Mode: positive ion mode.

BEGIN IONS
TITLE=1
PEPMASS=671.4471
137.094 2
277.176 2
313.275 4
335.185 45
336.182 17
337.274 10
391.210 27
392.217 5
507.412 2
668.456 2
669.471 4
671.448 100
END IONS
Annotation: Ion formula probably C38H64NaO8+. Observed at 688 s.

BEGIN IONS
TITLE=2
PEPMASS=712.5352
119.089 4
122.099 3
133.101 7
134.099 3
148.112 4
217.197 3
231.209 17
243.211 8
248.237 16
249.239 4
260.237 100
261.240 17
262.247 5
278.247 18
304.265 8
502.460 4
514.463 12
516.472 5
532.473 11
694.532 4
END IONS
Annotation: Composition C40H74NO9+; not identified further. Observed at 689 s.

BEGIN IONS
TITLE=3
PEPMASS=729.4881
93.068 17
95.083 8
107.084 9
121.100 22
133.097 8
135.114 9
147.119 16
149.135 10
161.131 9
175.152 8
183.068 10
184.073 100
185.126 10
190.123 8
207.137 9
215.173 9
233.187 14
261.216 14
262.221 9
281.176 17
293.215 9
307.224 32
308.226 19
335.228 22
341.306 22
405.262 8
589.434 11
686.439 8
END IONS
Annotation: Low-mass fragments fit 121.100 C9H13+. Observed at 700 s.

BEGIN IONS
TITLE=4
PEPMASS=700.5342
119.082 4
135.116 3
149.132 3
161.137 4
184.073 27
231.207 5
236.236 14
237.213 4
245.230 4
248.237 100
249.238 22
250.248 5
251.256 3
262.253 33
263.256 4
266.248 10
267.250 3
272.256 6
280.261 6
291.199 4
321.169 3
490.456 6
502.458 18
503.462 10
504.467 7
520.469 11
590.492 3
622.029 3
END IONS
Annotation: Ion formula probably C39H74NO9+. A better scan would help confirm this. Observed at 702 s.

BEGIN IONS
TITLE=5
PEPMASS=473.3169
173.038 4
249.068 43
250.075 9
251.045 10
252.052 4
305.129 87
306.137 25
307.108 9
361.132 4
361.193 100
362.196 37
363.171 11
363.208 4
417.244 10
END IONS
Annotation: C29H46O3P+; most likely C29H45O3P as [M+H]+. No structure assigned. Observed at 720 s.

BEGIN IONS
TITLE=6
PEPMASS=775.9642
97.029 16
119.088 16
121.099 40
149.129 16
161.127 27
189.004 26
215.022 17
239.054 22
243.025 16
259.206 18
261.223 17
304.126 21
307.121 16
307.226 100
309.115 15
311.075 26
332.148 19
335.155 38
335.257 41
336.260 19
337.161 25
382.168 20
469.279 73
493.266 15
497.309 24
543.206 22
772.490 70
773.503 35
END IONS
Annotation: Low-mass fragments fit 161.127 C7H17N2O2+. Observed at 721 s.

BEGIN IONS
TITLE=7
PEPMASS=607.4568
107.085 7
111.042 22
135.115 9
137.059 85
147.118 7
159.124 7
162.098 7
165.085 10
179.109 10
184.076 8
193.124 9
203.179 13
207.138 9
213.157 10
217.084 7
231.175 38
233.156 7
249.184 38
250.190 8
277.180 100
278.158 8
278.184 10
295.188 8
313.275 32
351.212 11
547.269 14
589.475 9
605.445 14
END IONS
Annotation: Low-mass fragments fit 137.059 C8H9O2+, 107.085 C8H11+. Observed at 726 s.

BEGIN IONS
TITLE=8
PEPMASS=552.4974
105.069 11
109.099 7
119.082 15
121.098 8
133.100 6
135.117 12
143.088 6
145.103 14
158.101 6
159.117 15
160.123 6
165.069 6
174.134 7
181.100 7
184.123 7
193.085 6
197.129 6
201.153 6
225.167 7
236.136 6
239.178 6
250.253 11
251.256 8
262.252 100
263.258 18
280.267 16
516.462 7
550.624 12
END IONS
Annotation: Tentative formulas, best first: C34H66NO4+ (30% of fragment height). Low-mass fragments fit 174.134 C6H16N5O+, 165.069 C13H9+, 105.069 C8H9+. Observed at 739 s.

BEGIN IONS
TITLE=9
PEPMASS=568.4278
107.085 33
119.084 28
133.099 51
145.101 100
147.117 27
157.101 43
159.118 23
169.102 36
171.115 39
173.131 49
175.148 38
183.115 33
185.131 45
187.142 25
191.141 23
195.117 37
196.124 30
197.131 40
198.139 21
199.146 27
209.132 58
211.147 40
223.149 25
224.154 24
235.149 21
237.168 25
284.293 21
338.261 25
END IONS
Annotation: Low-mass fragments fit 171.115 C13H15+. Observed at 740 s.

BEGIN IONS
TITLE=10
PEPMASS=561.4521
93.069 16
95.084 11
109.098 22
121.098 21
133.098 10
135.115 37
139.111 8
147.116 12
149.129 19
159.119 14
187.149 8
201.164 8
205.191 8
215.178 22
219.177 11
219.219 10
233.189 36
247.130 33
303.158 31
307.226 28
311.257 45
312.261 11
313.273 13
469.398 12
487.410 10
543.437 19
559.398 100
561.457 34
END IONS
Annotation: Low-mass fragments fit 147.116 C11H15+, 139.111 C9H15O+. Observed at 748 s.

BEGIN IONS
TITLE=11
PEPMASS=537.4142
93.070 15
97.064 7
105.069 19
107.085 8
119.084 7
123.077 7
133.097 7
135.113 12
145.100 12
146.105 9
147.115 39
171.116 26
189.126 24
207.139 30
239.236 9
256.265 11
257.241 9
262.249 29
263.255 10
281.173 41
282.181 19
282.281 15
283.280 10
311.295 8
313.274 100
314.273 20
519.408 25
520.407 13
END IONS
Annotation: Low-mass fragments fit 171.116 C13H15+, 145.100 C11H13+, 133.097 C5H13N2O2+, 107.085 C8H11+, 105.069 C8H9+. Observed at 748 s.

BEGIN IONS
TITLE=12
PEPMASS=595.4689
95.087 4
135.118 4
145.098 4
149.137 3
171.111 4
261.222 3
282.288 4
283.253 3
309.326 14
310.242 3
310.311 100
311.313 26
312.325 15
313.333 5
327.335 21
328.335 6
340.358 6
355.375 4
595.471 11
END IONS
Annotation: Ion formula probably C39H63O4+. Another ion of the same compound would help confirm this. Much of the strong signal is not assigned to this ion. Observed at 770 s.

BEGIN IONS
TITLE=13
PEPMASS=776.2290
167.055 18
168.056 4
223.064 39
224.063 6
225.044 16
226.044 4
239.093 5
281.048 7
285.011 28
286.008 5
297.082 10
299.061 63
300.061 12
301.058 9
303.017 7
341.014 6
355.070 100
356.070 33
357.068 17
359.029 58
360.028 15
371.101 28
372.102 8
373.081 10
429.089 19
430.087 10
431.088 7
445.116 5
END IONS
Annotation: Reads as siloxane background ion. (p = 0.95). Observed at 811 s.

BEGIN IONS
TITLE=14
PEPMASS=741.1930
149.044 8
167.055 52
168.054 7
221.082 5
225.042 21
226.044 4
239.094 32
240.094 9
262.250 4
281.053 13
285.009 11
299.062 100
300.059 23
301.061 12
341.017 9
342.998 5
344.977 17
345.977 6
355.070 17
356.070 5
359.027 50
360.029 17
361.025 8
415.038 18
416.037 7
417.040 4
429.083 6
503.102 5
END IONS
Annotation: Low-mass fragments fit 168.054 C10H6N3+, 167.055 C6H7N4O2+, 149.044 C5H9O5+. Observed at 811 s.

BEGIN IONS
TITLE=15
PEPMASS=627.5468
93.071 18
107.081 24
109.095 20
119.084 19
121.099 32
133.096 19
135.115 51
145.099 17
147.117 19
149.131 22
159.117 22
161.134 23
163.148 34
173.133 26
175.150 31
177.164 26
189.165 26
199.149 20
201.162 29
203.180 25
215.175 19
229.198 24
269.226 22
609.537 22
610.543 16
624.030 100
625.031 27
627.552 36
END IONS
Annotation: Losses from the precursor: H2O to 609.537. Low-mass fragments fit 149.131 C11H17+, 133.096 C5H13N2O2+, 119.084 C9H11+, 107.081 C3H11N2O2+. Observed at 812 s.

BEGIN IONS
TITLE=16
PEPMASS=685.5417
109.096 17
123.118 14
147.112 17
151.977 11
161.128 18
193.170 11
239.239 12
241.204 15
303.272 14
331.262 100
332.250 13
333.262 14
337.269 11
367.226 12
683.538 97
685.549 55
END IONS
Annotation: Low-mass fragments fit 161.128 C7H17N2O2+, 147.112 C6H15N2O2+. Observed at 846 s.

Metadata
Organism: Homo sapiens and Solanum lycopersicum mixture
MS platform: maXis
Serum percent: 0
Material: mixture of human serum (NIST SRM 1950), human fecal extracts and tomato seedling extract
Extract: 70/30 methanol/water, SPE Oasis HLB
Dataset: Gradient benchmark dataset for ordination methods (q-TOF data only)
